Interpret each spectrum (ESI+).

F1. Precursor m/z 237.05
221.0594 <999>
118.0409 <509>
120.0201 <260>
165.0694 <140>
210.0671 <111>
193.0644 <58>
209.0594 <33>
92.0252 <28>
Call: Unassigned.

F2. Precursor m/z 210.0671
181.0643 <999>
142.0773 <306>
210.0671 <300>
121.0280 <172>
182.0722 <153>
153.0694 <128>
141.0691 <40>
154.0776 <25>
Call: Not annotated.

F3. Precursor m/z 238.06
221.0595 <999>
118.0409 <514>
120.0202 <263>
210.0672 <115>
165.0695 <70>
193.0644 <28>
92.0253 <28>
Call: Unknown.

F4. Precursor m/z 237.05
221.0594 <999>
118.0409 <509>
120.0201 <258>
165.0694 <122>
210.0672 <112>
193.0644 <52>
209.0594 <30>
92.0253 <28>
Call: Not annotated.

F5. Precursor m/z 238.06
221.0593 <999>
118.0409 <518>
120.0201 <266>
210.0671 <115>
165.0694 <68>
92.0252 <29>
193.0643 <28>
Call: No confident match or formula.

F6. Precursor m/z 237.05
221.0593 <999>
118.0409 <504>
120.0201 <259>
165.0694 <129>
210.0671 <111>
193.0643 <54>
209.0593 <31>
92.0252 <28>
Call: No confident match or formula.

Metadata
Acquired on: LTQ Orbitrap
Run details: extract: 75% methanol with 0.1% formic acid; material: polyphenol standard compound; run type: standard
Project: MSn study of polyphenol standards
